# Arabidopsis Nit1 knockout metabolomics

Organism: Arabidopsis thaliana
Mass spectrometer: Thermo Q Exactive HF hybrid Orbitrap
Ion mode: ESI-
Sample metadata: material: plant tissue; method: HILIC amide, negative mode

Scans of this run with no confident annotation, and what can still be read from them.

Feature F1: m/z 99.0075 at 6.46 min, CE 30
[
71.013,1.00 (C3H3O2-)
78.965,0.04
99.008,0.04 (C4H3O3- precursor)
]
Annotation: Tentative composition C4H3O3-. A better scan would help confirm this.

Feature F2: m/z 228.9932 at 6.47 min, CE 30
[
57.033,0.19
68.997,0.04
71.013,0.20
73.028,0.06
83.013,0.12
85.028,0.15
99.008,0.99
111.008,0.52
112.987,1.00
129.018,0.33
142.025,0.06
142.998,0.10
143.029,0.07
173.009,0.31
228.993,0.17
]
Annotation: Tentative composition C6H8ClO7-. The selected precursor is its M+2 isotope peak.

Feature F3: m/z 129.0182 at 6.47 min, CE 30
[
57.033,0.63 (C3H5O-)
67.018,1.00 (C4H3O-)
97.996,0.13
129.018,0.14 (C5H5O4- precursor)
]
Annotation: Tentative composition C5H5O4-.

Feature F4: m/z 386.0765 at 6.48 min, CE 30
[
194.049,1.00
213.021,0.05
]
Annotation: Formula candidates: C12H22NO9P2- (100% of fragment height). If right, neutral C12H23NO9P2, [M-H]-.

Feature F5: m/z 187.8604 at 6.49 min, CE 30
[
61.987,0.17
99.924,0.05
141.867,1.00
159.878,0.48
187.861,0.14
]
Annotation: Likely inorganic or metal-containing ion.

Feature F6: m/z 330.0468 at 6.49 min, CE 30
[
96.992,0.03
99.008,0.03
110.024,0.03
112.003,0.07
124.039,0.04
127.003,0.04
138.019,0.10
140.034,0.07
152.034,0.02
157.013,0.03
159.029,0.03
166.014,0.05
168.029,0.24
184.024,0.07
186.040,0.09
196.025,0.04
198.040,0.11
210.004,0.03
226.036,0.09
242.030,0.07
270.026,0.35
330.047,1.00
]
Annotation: Mass differences fit C2H4O2 to 270.026. Fragments with one fitting formula: 112.003 C4H2NO3-.

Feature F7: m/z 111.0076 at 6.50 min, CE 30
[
53.028,0.05
55.018,0.11 (C3H3O-)
83.012,1.00 (C4H3O2-)
111.008,0.17 (C5H3O3- precursor)
]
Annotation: Tentative composition C5H3O3-.
Chance of each structure for C5H4O3 [M-H]-: 3-hydroxy-2H-pyran-2-one, O=c1occcc1O, p=0.33; something else, p=0.67

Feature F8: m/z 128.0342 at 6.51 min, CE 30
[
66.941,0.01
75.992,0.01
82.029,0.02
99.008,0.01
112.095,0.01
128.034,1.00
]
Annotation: Tentative composition C5H6NO3-.

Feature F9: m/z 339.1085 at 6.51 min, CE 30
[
71.013,0.27 (C3H3O2-)
115.003,0.19 (C4H3O4-)
133.013,0.24 (C4H5O5-)
135.117,0.05 (C10H15-)
147.044,0.04 (C9H7O2-)
149.023,0.15 (C8H5O3-)
164.047,0.53
179.071,0.07 (C10H11O3-)
179.107,0.27 (C11H15O2-)
208.037,0.07
223.061,1.00 (C11H11O5-)
223.096,0.07 (C12H15O4-)
]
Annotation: Likely formula C16H20O8 ([M-H]-, ion C16H19O8-). The spectrum may be mixed.

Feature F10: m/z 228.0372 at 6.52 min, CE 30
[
71.024,0.07 (C2H3N2O-)
97.003,0.55 (C3HN2O2-)
99.008,0.09
99.019,0.14 (C3H3N2O2-)
100.011,0.16
112.011,0.11
112.987,0.06
113.990,0.14
114.030,0.18 (C3H4N3O2-)
130.022,0.05
140.009,0.42 (C4H2N3O3-)
142.025,1.00 (C4H4N3O3-)
174.012,0.06
185.031,0.28 (C5H5N4O4-)
]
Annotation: Tentative composition C6H6N5O5-.

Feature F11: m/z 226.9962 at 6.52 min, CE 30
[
57.033,0.14 (C3H5O-)
71.013,0.14 (C3H3O2-)
73.028,0.05 (C3H5O2-)
83.013,0.10 (C4H3O2-)
85.028,0.14 (C4H5O2-)
99.008,1.00 (C4H3O3-)
111.008,0.45 (C5H3O3-)
112.987,0.76 (C4HO4-)
129.018,0.27 (C5H5O4-)
142.998,0.10 (C5H3O5-)
173.008,0.28 (C6H5O6-)
226.996,0.11 (C6H8ClO7- precursor)
]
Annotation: Likely formula C6H9ClO7 ([M-H]-, ion C6H8ClO7-).
Chance of each structure: O=C1OC(C(O)CO)C2(O)OC12O as [M+Cl]-, p=0.08; 5-[(1S)-1,2-dihydroxyethyl]-4-hydroperoxyoxolane-2,3-dione, O=C1OC(C(O)CO)C(OO)C1=O as [M+Cl]-, p=0.07; 5-[(1S)-1,2-dihydroxyethyl]-3,3-dihydroxyoxolane-2,4-dione, O=C1OC(C(O)CO)C(=O)C1(O)O as [M+Cl]-, p=0.06; O=C(O)C(O)C(O)C(Cl)C(O)C(=O)O as [M-H]- (in silico), p=0.04; something else, p=0.75

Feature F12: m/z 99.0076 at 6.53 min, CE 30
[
71.013,1.00 (C3H3O2-)
78.964,0.12
99.007,0.13 (C4H3O3- precursor)
]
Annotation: Tentative composition C4H3O3-. A better scan would help confirm this.

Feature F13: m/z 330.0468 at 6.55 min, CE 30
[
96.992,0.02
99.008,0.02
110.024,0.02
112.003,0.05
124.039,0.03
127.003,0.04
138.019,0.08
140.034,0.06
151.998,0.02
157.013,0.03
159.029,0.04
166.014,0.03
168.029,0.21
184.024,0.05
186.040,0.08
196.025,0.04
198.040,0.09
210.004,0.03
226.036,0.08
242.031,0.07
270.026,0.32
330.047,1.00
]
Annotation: Mass differences fit C2H4O2 to 270.026. Formula candidates: C12H12NO10- (100% of fragment height). If right, neutral C12H13NO10, [M-H]-. Assuming C12H12NO10-: peaks explained: 270.026 C10H8NO8-, 242.031 C9H8NO7-, 226.036 C9H8NO6-, 198.040 C8H8NO5-, 196.025 C8H6NO5-, 186.040 C7H8NO5-, 184.024 C7H6NO5-, 168.029 C7H6NO4-, 166.014 C7H4NO4-, 159.029 C6H7O5-, 157.013 C6H5O5-, 140.034 C6H6NO3-, 138.019 C6H4NO3-, 127.003 C5H3O4-, 124.039 C6H6NO2-, 112.003 C4H2NO3-, 110.024 C5H4NO2-, 99.008 C4H3O3-, 96.992 C4HO3-.

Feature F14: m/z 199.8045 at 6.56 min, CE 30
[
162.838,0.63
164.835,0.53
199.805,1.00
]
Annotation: Likely inorganic or metal-containing ion. A better scan would help confirm this.

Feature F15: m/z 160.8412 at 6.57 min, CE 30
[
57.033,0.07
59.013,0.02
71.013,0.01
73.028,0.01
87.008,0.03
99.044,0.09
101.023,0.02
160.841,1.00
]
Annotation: No confident match or formula.
